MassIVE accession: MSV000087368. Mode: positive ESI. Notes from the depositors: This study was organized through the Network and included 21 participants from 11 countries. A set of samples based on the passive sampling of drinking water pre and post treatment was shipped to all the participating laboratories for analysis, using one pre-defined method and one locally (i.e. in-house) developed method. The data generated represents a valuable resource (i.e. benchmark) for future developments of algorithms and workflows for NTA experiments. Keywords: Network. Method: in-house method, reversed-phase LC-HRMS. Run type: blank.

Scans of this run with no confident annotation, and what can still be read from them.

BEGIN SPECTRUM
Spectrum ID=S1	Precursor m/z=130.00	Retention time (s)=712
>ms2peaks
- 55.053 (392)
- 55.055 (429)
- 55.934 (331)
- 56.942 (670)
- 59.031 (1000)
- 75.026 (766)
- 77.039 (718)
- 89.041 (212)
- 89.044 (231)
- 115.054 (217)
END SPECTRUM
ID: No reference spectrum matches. Formula: undetermined.

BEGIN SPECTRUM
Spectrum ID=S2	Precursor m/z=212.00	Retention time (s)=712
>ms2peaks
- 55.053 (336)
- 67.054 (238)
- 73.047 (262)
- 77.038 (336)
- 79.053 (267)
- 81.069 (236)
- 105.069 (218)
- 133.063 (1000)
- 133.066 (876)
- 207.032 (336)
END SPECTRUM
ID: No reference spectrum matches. Formula: undetermined. Low-mass fragments fit 77.038 C6H5+.

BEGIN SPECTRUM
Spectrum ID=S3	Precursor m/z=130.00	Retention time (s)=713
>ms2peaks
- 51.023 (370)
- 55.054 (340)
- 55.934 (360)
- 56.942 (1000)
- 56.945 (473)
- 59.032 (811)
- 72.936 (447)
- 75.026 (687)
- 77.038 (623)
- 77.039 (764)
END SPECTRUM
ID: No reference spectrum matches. Formula: undetermined.

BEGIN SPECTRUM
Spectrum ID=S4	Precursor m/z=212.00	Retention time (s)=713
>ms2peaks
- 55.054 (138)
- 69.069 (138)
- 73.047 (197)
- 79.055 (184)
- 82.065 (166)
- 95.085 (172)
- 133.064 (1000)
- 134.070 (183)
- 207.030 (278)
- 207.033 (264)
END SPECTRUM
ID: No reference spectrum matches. Formula: undetermined.

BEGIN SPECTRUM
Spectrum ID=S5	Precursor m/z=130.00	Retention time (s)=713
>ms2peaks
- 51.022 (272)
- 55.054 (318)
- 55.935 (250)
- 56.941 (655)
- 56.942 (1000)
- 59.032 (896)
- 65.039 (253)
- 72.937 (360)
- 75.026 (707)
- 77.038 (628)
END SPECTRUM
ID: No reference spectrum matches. Formula: undetermined.

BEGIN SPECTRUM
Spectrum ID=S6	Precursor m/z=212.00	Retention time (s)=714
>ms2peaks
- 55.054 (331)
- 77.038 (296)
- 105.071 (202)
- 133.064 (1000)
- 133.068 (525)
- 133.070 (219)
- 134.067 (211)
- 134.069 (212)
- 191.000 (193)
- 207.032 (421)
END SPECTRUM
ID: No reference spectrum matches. Formula: undetermined. Low-mass fragments fit 77.038 C6H5+.

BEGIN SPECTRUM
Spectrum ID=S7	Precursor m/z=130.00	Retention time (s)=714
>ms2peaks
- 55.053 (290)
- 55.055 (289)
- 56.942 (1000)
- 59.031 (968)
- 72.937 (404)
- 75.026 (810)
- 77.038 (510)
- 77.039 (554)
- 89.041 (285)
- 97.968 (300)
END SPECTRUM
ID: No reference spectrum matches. Formula: undetermined.

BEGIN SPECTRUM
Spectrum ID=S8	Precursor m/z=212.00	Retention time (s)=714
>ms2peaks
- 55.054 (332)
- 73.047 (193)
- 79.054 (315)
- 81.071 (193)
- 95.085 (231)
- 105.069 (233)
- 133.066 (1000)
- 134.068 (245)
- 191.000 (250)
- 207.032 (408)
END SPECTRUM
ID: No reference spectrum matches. Formula: undetermined.

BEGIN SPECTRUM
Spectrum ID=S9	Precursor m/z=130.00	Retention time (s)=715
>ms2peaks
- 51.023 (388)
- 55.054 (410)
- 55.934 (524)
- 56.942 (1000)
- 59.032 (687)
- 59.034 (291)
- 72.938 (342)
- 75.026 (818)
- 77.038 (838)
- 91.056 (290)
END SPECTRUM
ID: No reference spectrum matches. Formula: undetermined.

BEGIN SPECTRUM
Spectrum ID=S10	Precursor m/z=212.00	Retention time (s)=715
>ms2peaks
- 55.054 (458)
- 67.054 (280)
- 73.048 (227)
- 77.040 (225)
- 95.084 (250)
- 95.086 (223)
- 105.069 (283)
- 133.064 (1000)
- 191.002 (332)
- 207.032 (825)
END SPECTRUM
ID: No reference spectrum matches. Formula: undetermined.

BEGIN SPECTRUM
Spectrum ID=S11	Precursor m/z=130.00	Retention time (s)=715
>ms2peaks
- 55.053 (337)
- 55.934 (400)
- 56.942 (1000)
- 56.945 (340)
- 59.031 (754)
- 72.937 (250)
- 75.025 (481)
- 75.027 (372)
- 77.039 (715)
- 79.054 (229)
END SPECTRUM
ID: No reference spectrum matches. Formula: undetermined.

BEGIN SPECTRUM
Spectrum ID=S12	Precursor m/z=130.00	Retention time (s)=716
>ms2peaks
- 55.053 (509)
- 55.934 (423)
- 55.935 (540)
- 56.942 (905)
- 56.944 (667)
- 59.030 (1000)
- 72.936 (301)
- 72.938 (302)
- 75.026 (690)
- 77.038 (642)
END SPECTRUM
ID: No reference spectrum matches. Formula: undetermined.

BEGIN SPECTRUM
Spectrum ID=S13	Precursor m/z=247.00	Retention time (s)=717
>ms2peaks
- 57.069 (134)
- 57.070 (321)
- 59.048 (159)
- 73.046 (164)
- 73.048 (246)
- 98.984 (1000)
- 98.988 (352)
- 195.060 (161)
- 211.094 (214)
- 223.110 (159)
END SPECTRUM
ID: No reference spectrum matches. Formula: undetermined.

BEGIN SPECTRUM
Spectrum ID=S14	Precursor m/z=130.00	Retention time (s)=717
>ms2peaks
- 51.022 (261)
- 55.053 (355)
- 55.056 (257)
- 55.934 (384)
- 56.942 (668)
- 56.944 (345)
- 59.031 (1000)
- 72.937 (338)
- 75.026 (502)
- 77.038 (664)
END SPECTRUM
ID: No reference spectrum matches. Formula: undetermined.

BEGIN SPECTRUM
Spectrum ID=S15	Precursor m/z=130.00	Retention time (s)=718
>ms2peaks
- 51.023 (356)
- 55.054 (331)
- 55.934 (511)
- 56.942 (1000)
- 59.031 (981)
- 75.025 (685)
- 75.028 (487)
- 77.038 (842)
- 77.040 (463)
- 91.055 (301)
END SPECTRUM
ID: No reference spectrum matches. Formula: undetermined.

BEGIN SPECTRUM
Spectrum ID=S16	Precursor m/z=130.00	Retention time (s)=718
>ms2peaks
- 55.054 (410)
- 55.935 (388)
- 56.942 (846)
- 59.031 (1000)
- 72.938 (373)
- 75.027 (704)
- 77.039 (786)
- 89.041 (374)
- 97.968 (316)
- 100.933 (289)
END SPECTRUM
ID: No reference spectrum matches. Formula: undetermined.

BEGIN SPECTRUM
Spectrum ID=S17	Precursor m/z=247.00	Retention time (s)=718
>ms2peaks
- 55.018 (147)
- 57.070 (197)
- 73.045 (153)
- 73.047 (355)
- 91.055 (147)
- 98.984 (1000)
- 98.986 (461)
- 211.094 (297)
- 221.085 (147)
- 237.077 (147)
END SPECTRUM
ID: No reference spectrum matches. Formula: undetermined. Low-mass fragments fit 55.018 C3H3O+.

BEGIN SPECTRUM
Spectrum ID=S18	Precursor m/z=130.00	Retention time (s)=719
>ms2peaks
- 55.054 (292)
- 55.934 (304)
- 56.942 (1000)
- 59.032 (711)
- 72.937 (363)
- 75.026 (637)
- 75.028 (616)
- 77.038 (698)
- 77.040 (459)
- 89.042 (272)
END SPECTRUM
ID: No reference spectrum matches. Formula: undetermined.

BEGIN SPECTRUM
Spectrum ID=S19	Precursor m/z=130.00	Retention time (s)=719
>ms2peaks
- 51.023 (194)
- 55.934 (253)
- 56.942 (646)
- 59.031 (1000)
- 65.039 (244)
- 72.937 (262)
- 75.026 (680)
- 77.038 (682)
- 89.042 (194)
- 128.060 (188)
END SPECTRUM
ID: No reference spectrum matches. Formula: undetermined.

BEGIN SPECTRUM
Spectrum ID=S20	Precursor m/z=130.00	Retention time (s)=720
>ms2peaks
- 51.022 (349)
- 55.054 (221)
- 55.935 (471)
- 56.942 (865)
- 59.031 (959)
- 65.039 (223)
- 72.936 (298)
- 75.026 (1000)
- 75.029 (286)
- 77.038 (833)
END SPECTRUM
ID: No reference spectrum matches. Formula: undetermined.

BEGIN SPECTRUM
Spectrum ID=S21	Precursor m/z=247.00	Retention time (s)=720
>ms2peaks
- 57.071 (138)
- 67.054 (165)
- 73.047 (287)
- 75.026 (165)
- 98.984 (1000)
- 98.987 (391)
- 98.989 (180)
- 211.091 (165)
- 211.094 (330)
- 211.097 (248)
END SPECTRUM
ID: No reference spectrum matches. Formula: undetermined.

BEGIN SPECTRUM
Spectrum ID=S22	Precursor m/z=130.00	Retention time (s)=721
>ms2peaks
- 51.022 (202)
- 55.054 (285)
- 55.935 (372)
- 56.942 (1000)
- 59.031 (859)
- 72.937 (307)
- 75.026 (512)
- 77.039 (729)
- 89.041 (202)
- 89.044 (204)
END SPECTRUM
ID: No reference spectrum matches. Formula: undetermined.

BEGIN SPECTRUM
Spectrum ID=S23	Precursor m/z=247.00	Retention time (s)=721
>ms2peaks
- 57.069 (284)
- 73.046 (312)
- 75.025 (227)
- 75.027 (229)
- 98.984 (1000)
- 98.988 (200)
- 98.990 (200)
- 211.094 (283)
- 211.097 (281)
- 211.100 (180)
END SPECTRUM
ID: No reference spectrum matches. Formula: undetermined.

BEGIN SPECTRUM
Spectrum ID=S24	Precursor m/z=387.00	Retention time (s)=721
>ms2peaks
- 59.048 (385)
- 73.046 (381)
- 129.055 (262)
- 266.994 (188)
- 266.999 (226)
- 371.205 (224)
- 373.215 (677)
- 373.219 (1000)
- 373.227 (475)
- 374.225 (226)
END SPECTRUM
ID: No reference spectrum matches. Formula: undetermined.

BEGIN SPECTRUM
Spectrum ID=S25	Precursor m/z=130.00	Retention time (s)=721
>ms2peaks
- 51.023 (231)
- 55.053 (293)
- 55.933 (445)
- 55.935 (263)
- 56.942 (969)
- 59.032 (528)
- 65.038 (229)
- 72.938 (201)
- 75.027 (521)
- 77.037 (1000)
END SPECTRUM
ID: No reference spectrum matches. Formula: undetermined.

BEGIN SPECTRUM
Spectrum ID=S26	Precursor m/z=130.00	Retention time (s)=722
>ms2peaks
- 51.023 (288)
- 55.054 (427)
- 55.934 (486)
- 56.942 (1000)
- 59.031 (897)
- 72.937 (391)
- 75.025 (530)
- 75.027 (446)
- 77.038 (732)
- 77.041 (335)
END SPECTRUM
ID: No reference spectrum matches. Formula: undetermined.

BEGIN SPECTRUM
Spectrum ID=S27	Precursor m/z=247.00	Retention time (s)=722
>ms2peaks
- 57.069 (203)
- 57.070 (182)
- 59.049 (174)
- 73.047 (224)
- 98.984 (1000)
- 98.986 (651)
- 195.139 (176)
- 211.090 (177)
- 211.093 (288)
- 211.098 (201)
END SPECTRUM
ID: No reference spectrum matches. Formula: undetermined.

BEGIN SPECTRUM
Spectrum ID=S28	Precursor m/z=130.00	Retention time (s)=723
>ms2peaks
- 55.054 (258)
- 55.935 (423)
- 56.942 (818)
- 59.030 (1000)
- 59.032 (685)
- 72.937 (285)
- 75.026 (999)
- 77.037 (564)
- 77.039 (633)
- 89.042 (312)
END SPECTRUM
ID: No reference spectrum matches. Formula: undetermined.

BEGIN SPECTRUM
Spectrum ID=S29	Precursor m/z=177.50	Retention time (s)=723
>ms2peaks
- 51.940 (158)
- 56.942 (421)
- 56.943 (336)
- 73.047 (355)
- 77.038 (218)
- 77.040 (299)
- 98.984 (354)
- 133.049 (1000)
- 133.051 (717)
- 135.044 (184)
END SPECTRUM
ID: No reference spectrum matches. Formula: undetermined.

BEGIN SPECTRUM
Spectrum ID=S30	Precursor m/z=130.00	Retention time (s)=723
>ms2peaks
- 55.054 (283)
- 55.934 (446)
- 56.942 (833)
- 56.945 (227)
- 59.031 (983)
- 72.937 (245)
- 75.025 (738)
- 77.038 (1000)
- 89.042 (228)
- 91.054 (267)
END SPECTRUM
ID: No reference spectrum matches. Formula: undetermined.

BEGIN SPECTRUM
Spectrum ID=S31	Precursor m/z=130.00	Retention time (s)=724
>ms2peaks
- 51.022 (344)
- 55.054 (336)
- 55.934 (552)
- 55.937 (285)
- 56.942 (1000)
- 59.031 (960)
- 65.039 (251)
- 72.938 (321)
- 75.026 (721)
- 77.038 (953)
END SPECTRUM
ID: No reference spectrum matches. Formula: undetermined.

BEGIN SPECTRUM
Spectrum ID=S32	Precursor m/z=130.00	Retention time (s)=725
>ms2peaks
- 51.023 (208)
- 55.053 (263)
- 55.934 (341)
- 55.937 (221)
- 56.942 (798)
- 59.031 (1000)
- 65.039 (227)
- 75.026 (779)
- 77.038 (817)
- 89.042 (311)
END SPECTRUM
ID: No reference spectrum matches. Formula: undetermined.

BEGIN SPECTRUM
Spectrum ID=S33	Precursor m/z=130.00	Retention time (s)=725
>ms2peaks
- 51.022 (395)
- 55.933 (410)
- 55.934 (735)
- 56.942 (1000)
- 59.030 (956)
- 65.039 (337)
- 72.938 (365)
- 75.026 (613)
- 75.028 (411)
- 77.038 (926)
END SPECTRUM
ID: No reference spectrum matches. Formula: undetermined.

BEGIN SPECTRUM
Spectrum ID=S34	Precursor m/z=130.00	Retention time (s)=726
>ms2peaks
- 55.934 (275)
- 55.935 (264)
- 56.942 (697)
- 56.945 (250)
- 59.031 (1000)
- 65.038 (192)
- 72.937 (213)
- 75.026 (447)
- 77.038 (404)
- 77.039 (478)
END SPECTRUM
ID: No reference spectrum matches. Formula: undetermined.
